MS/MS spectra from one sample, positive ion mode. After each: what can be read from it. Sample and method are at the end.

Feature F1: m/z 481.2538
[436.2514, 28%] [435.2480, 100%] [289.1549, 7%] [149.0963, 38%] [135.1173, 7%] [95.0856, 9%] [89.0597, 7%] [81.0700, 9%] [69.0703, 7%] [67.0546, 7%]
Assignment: Precursor loses CH2O2 to 435.2480. By mass alone: 149.0963 C10H13O+, 95.0856 C7H11+, 81.0700 C6H9+. RT 4.7 min.

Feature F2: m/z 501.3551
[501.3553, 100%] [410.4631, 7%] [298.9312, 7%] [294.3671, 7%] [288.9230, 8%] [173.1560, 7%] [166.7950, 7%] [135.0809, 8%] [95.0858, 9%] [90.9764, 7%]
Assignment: Ion formula probably C29H50NaO5+. This scan alone may not settle the call. RT 5.3 min.

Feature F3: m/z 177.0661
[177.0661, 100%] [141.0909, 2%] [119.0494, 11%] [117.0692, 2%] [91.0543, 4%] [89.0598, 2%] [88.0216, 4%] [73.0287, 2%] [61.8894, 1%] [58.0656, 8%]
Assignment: The ion is C9H9N2O2+. RT 5.3 min.

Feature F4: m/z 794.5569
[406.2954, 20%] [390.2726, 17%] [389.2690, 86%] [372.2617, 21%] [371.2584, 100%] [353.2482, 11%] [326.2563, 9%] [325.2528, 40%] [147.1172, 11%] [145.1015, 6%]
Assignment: Ion formula probably C48H76NO8+. This ion alone may not settle the call. Estimated probability 0.82. RT 4.8 min.

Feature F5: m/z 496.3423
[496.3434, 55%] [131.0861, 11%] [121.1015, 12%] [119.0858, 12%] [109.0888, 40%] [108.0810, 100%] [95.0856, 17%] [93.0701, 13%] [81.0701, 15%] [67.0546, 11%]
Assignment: Ion formula probably C31H46NO4+. Estimated probability 0.61. RT 4.9 min.

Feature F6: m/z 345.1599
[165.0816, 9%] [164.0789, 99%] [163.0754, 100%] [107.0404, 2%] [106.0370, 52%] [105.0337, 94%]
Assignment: Tentative formulas, best first: C14H25N4O4S+ (97% of fragment height). RT 5.6 min.

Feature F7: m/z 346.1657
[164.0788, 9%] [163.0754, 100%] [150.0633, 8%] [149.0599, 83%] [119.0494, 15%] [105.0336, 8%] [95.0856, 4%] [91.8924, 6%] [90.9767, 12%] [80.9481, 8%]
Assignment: Tentatively 2-(2-benzoyloxyethoxy)ethyl 4-methylbenzoate, Cc1ccc(C(=O)OCCOCCOC(=O)c2ccccc2)cc1 or a related isomer (C19H20O5, [M+NH4]+). Likely class: Benzene and substituted derivatives. Estimated probability 0.50. RT 5.3 min.
Ranked candidates for C19H20O5 [M+NH4]+: 39% 2-(2-benzoyloxyethoxy)ethyl 4-methylbenzoate, Cc1ccc(C(=O)OCCOCCOC(=O)c2ccccc2)cc1; 4% Cc1cccc(C(=O)OCCOCCOC(=O)c2ccccc2)c1 (in silico); 57% not listed

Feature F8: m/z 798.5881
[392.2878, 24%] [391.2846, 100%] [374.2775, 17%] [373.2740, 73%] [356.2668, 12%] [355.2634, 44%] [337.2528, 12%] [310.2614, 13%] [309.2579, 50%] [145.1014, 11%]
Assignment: [2M+NH4]+ of C24H38O4; best candidate, uncertain: 12-Ketolithocholic acid, CC(CCC(=O)O)C1CCC2C3CCC4CC(O)CCC4(C)C3CC(=O)C12C. Likely class: Steroids and steroid derivatives. This ion alone may not settle the call. Estimated probability 0.53. RT 4.7 min.

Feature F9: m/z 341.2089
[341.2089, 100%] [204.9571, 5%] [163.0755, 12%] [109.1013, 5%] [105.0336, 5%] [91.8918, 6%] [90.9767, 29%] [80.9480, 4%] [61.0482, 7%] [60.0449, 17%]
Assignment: By mass alone: 109.1013 C8H13+, 60.0449 C2H6NO+. RT 5.2 min.

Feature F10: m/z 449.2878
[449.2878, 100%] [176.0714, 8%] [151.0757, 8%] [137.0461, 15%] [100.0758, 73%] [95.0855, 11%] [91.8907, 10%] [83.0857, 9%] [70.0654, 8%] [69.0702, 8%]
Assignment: By mass alone: 137.0461 C5H5N4O+, 100.0758 C5H10NO+, 95.0855 C7H11+. RT 5.0 min.

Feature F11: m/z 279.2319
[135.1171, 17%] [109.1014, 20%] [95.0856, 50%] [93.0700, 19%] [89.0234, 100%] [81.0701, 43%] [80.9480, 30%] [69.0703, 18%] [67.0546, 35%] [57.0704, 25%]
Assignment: The ion is C18H31O2+. Estimated probability 1.00. RT 5.1 min.

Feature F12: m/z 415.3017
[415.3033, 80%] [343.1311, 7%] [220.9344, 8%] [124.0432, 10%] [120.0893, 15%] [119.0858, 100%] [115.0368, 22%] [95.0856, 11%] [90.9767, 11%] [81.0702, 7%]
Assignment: By mass alone: 119.0858 C9H11+, 95.0856 C7H11+, 81.0702 C6H9+. RT 5.5 min.

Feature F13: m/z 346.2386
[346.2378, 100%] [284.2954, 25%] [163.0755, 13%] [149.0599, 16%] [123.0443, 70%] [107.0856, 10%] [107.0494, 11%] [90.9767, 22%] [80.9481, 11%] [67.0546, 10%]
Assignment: Ion formula probably C21H32NO3+. Estimated probability 0.59. RT 4.9 min.

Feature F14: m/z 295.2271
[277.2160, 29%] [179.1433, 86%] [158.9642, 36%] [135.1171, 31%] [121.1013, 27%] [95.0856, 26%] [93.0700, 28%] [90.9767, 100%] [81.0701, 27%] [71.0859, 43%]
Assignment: Precursor loses H2O to 277.2160. C18H31O3+; most likely C18H30O3 as [M+H]+. No structure assigned. Estimated probability 0.81. RT 5.6 min.

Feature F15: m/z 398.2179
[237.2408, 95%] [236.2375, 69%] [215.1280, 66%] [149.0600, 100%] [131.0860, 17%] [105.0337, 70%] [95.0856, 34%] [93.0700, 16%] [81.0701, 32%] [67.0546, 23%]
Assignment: Ion formula probably C20H32NO7+. This scan alone may not settle the call. Estimated probability 0.82. RT 4.7 min.

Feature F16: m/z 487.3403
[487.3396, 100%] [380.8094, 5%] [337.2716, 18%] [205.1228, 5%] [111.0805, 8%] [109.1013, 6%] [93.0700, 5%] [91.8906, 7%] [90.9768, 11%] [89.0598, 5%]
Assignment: By mass alone: 111.0805 C7H11O+, 109.1013 C8H13+, 89.0598 C4H9O2+. Possible markers: 89.0598 (polyethylene glycol unit). RT 5.4 min.

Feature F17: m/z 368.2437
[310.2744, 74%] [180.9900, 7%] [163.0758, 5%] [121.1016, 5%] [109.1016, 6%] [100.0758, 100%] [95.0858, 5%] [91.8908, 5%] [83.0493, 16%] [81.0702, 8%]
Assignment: Ion formula probably C20H34NO5+. Estimated probability 0.87. RT 4.9 min.

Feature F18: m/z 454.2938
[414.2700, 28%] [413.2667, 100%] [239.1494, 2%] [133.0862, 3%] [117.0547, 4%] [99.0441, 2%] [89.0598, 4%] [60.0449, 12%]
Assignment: Ion formula probably C26H41NNaO4+. This ion alone may not settle the call. Estimated probability 0.56. RT 4.7 min.

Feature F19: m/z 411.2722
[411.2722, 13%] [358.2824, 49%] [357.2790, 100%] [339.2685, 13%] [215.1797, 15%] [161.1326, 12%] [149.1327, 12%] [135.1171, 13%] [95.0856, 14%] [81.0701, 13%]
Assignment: By mass alone: 135.1171 C10H15+, 95.0856 C7H11+, 81.0701 C6H9+. RT 4.9 min.

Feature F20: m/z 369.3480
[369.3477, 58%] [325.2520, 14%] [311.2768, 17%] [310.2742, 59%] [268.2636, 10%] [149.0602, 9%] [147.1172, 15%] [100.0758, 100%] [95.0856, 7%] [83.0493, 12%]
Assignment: Precursor loses C3H9N to 310.2742. The ion is C22H45N2O2+. This scan alone may not settle the call. Estimated probability 0.91. RT 5.0 min.

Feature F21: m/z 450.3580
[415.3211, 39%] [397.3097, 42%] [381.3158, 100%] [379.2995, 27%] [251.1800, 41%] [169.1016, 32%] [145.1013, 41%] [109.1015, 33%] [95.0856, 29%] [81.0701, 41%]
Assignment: Precursor loses H2O + NH3 to 415.3211. C27H48NO4+; most likely C27H44O4 as [M+NH4]+. No structure assigned. Estimated probability 0.82. RT 4.8 min.

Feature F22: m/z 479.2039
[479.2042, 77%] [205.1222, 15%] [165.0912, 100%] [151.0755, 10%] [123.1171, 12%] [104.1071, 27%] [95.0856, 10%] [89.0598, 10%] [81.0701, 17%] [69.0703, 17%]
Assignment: C26H32NaO7+; most likely C26H32O7 as [M+Na]+. No structure assigned. This ion alone may not settle the call. Estimated probability 0.80. RT 5.5 min.

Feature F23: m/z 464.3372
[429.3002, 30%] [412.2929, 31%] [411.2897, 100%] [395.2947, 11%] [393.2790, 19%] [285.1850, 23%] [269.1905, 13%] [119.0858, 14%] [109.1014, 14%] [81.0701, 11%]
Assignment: Precursor loses H2O + NH3 to 429.3002. C27H46NO5+; most likely C27H42O5 as [M+NH4]+. No structure assigned. Likely class: Steroids and steroid derivatives. Estimated probability 0.85. RT 4.8 min.

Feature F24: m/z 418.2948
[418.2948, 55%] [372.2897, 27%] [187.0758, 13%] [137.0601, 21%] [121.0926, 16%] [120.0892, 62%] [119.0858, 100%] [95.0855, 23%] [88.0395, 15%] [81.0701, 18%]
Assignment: Precursor loses CH2O2 to 372.2897. Ion formula probably C25H40NO4+. Estimated probability 0.59. RT 4.8 min.

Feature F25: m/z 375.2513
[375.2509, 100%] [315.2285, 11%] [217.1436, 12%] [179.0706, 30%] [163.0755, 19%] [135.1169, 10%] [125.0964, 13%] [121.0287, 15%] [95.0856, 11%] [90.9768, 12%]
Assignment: Ion formula probably C21H36NaO4+. This scan alone may not settle the call. Estimated probability 0.78. RT 4.9 min.

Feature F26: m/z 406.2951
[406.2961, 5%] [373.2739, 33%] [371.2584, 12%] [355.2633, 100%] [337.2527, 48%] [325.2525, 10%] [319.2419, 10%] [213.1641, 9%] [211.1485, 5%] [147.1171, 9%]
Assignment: Precursor loses H2O + NH3 to 371.2584. The ion is C24H40NO4+. RT 5.0 min.

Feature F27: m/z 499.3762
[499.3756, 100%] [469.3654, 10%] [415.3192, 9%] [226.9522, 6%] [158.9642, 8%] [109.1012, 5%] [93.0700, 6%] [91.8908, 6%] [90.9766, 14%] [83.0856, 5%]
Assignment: Precursor loses CH2O to 469.3654. Ion formula probably C30H52NaO4+. This scan alone may not settle the call. Estimated probability 0.80. RT 5.4 min.

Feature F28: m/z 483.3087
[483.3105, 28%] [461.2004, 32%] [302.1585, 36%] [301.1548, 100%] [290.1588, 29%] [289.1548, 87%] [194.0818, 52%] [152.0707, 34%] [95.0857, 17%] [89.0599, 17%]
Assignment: By mass alone: 152.0707 C8H10NO2+, 95.0857 C7H11+, 89.0599 C4H9O2+. Possible markers: 89.0599 (polyethylene glycol unit). RT 4.8 min.

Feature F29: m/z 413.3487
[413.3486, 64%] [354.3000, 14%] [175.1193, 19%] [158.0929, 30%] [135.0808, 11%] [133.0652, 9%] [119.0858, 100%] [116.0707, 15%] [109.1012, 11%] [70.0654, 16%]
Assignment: [M+H]+ of C22H44N4O3; probably C16:0 N-Acyl Arginine, CCCCCCCCCCCCCCCC(=O)NC(CCCN=C(N)N)C(=O)O or a near isomer. Likely class: Carboxylic acids and derivatives. Estimated probability 0.72. RT 5.1 min.
Ranked candidates for C22H44N4O3 [M+H]+: 17% C16:0 N-Acyl Arginine, CCCCCCCCCCCCCCCC(=O)NC(CCCN=C(N)N)C(=O)O; 83% not listed

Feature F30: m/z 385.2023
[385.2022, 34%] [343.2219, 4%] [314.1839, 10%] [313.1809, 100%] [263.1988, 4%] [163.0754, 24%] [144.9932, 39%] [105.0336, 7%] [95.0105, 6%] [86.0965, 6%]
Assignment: Ion formula probably C18H34NaO5S+. This scan alone may not settle the call. Estimated probability 0.69. RT 5.6 min.

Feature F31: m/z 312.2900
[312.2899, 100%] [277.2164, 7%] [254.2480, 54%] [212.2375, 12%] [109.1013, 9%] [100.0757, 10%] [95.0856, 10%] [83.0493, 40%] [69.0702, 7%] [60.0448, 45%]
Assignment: Ion formula probably C19H38NO2+. Estimated probability 0.77. RT 4.8 min.

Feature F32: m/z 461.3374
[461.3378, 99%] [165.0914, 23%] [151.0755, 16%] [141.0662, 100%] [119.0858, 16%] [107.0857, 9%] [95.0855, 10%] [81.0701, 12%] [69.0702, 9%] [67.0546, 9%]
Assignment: Ion formula probably C27H45N2O4+. Estimated probability 0.51. RT 5.3 min.

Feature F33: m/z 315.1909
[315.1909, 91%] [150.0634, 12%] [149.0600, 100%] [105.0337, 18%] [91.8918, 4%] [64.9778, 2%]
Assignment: Tentative formulas, best first: C15H27N2O5+ (74% of fragment height). RT 5.5 min.

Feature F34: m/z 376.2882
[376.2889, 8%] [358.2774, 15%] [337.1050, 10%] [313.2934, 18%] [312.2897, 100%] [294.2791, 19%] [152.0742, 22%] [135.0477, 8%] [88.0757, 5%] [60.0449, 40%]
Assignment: Precursor loses H2O to 358.2774. C20H42NO3S+; most likely C20H41NO3S as [M+H]+. No structure assigned. Estimated probability 0.83. RT 5.2 min.

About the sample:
Sample origin: Homo sapiens
Mass spectrometer: Q Exactive
Study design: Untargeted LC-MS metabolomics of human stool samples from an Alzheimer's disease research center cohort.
This injection: material: stool
Title: U19 Stanford ADRC Samples
